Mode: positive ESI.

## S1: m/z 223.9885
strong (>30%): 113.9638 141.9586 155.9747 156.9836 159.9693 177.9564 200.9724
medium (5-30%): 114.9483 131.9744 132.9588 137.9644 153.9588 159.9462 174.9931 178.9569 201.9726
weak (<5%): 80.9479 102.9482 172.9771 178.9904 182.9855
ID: Likely inorganic or metal-containing ion. Elutes at 545 s.

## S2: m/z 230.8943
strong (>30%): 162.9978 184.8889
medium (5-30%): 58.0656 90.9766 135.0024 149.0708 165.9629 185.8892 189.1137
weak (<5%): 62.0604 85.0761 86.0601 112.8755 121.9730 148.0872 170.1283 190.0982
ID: Losses from the precursor: CH2O2 to 184.8889. Formula: undetermined. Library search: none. Elutes at 545 s.

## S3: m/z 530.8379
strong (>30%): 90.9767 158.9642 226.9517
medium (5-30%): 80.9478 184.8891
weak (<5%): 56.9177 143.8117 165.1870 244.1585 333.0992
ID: Probably not a sample metabolite as such: salt cluster ion, C5H9O12Cl2Na7K+. Elutes at 539 s.

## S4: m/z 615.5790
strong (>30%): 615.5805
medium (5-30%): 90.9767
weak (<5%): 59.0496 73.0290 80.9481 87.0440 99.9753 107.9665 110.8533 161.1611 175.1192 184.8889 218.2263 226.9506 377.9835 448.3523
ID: Likely inorganic or metal-containing ion. This scan alone may not settle the call. Elutes at 543 s.

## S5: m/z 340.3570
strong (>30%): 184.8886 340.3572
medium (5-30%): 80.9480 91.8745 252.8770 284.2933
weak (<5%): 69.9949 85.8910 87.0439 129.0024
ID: Ion formula C22H46NO+; adduct and structure open. This scan alone may not settle the call. Elutes at 544 s.

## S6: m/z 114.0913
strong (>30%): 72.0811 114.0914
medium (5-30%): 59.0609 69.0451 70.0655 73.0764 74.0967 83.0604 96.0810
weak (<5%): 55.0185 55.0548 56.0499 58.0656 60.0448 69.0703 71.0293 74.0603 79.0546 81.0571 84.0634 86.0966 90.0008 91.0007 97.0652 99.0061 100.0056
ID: [M+H]+ of C6H11NO; best candidate, uncertain: Caprolactam, OC1=NCCCCC1. Elutes at 541 s.

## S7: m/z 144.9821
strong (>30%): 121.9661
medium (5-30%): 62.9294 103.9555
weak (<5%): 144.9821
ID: Likely inorganic or metal-containing ion. Elutes at 546 s.

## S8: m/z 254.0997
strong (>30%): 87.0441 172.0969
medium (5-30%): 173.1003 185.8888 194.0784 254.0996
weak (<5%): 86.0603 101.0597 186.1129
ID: [M+Na]+ of C10H17NO5; best candidate, uncertain: 2-[acetyl(2-acetyloxyethyl)amino]ethyl acetate, CC(=O)OCCN(CCOC(C)=O)C(C)=O. Elutes at 544 s.
Peak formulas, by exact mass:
87.0441: C4H7O2+
172.0969: C8H14NO3+ loss of C2H3NaO2
186.1129: C9H16NO3+ loss of CHNaO2
194.0784: C8H13NNaO3+ loss of C2H4O2
254.0996: C10H17NNaO5+ precursor
Possible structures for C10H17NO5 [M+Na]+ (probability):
2-[acetyl(2-acetyloxyethyl)amino]ethyl acetate, CC(=O)OCCN(CCOC(C)=O)C(C)=O: 65%
something else: 35%

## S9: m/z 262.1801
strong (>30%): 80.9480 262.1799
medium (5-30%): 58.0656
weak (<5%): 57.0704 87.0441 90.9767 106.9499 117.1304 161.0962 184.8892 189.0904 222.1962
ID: Best ion formula, uncertain: C16H24NO2+. This scan alone may not settle the call. Elutes at 542 s.

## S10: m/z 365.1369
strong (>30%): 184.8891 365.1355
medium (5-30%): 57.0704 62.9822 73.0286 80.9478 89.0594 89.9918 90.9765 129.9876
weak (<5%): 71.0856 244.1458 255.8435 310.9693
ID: Formula: undetermined. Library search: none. Elutes at 540 s.

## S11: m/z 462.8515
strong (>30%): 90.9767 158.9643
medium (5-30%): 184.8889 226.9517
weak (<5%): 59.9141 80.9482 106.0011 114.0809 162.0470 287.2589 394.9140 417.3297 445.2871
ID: Probably not a sample metabolite as such: salt cluster ion, C4H8O10Cl2Na6K+. Elutes at 538 s.

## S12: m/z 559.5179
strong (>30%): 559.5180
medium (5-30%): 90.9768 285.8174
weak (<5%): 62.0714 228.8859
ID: Likely inorganic or metal-containing ion. Elutes at 537 s.

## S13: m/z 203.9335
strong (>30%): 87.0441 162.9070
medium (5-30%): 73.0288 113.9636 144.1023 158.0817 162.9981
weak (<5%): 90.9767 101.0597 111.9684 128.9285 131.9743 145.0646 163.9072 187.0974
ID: Formula: undetermined. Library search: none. Elutes at 538 s.

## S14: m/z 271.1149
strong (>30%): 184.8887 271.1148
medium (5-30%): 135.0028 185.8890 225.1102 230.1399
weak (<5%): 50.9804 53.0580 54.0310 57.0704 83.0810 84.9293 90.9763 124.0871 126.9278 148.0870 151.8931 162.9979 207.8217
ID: Losses from the precursor: CH2O2 to 225.1102. Formula: undetermined. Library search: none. Elutes at 539 s.

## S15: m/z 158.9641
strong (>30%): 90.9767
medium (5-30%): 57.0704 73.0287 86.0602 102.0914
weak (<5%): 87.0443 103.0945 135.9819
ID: Likely inorganic or metal-containing ion. This scan alone may not settle the call. Elutes at 541 s.

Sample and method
Instrument: Q Exactive
Study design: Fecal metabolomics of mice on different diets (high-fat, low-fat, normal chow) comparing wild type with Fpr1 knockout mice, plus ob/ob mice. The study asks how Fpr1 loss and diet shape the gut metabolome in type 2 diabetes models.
Run type: blank
Dataset: SEED - Fpr1
Accession: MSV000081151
